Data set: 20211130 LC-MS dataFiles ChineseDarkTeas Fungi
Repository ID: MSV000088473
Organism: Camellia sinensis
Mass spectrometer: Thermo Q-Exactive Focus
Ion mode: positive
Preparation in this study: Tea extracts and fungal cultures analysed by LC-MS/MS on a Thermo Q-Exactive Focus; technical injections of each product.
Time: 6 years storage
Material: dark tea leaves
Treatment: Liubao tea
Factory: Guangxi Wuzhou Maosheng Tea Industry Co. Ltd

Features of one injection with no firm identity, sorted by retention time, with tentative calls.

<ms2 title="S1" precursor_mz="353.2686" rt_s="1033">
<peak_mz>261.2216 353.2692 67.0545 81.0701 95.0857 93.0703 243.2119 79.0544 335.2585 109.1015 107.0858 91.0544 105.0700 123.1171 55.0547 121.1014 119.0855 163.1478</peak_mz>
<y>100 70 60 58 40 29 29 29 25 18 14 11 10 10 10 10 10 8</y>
<assignment>"C18H29O+" "precursor" "C5H7+" "C6H9+" "C7H11+" "C7H9+" "C18H27+" "C6H7+" "C21H35O3+" "C8H13+" "C8H11+" "C7H7+" "C8H9+" "C9H15+" "C4H7+" "C9H13+" "C9H11+" "C12H19+"</assignment>
</ms2>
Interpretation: Tentatively the lipid MG 18:3 (C21H36O4, [M+H]+). Confidence 0.51.

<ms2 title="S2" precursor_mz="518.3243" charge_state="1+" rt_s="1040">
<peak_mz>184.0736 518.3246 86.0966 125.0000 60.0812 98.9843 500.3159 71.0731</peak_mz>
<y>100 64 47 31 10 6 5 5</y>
<assignment>"C5H15NO4P+" "precursor" "C5H12N+" "C2H6O4P+" "C3H10N+" "H4O4P+" "" ""</assignment>
</ms2>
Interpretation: Likely formula C26H48NO7P ([M+H]+, ion C26H49NO7P+). Confidence 0.78.

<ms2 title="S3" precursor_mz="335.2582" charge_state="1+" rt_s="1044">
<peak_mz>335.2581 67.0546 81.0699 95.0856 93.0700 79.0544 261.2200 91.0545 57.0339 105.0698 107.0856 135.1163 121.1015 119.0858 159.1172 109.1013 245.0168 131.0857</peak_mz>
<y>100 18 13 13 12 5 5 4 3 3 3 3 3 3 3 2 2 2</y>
<assignment>"precursor" "C5H7+" "C6H9+" "C7H11+" "C7H9+" "C6H7+" "" "C7H7+" "C3H5O+" "C8H9+" "C8H11+" "C10H15+" "C9H13+" "C9H11+" "C12H15+" "C8H13+" "" "C10H11+"</assignment>
</ms2>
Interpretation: Tentatively the lipid MG 18:3 (C21H36O4, [M+H-H2O]+). Confidence 0.66.

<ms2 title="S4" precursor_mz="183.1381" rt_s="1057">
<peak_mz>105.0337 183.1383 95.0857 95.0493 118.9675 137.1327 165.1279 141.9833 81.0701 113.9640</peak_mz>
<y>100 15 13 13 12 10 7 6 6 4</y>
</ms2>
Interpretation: Best ion formula, uncertain: C11H19O2+. Some main peaks are unassigned, so the spectrum may be mixed.

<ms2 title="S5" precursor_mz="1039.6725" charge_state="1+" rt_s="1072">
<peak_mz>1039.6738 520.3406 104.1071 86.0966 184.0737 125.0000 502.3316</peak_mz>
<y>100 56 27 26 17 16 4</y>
<assignment>"precursor" "" "C5H14NO+" "C5H12N+" "C5H15NO4P+" "C2H6O4P+" "C33H44NO3+"</assignment>
</ms2>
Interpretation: Best ion formula, uncertain: C52H101N2O14P2+. Confidence 0.80.

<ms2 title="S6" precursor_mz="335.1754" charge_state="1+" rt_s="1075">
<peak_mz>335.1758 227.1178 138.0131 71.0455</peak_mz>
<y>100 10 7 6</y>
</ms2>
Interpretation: The ion is C21H23N2O2+. A better scan would help confirm this.

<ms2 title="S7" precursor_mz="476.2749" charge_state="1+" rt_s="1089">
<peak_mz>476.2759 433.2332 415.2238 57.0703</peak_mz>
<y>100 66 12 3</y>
<assignment>"precursor" "C19H39NaO7P+" "C19H37NaO6P+" "C4H9+"</assignment>
</ms2>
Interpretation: Tentatively the lipid LPE 16:0 (C21H44NO7P, [M+Na]+). Confidence 0.58.

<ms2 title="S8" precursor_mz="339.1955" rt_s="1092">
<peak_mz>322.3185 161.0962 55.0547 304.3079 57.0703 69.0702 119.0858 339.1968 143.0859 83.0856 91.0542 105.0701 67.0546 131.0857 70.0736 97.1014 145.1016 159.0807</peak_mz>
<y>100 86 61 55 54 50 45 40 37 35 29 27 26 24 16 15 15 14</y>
<assignment>"" "C11H13O+" "C4H7+" "" "C4H9+" "C5H9+" "C9H11+" "precursor" "C11H11+" "C6H11+" "C7H7+" "C8H9+" "C5H7+" "C10H11+" "" "C7H13+" "C11H13+" "C11H11O+"</assignment>
</ms2>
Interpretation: The ion is C22H27O3+. Another ion of the same compound would help confirm this. Confidence 0.93.

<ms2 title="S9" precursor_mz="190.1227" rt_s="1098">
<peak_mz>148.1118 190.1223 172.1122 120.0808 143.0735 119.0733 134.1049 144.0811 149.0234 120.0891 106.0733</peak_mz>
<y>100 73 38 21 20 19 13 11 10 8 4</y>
<assignment>"C10H14N+" "precursor" "C12H14N+" "C8H10N+" "C10H9N+•" "C8H9N+•" "" "C10H10N+" "" "" ""</assignment>
</ms2>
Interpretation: Likely formula C12H15NO ([M+H]+, ion C12H16NO+). Confidence 0.90.

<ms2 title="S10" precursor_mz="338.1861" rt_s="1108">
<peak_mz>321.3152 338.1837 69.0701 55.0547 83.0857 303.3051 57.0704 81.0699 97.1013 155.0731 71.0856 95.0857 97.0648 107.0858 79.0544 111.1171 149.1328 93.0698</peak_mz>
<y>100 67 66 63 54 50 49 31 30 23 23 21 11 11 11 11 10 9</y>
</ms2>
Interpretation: Small ions: 149.1328 C11H17+, 111.1171 C8H15+, 107.0858 C8H11+, 97.1013 C7H13+, 97.0648 C6H9O+, 95.0857 C7H11+, 93.0698 C7H9+, 83.0857 C6H11+, 81.0699 C6H9+, 79.0544 C6H7+, 71.0856 C5H11+, 69.0701 C5H9+, 57.0704 C4H9+, 55.0547 C4H7+.

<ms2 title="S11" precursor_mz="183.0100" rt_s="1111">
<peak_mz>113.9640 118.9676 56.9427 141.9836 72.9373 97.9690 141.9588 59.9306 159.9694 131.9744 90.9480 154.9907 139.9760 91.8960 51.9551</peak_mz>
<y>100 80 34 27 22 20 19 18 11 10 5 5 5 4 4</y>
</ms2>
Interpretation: Likely inorganic or metal-containing ion. Confidence 0.80.

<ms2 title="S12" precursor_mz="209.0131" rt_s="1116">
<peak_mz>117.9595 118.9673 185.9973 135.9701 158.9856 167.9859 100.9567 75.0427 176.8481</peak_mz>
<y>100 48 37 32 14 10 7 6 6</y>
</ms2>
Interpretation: Likely inorganic or metal-containing ion. Confidence 0.80.

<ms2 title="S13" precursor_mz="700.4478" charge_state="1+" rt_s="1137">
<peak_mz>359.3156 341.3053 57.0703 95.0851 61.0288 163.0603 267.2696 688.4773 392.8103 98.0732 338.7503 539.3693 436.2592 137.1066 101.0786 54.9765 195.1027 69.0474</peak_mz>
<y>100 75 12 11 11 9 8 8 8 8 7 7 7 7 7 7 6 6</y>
<assignment>"C21H43O4+" "C21H41O3+" "C4H9+" "C7H11+" "C2H5O2+" "C6H11O5+" "C18H35O+" "" "" "" "" "" "" "" "" "" "C11H15O3+" ""</assignment>
</ms2>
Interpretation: Best ion formula, uncertain: C33H66NO14+.

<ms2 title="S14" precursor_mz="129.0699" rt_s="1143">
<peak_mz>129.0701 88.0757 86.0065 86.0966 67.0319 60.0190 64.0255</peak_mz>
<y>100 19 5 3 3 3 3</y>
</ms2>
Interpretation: Unassigned.

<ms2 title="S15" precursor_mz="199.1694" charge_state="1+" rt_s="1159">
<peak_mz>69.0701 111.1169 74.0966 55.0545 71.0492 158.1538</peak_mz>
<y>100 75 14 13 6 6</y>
<assignment>"C5H9+" "C8H15+" "" "C4H7+" "C4H7O+" ""</assignment>
</ms2>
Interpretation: Likely formula C12H22O2 ([M+H]+, ion C12H23O2+). Confidence 0.87.
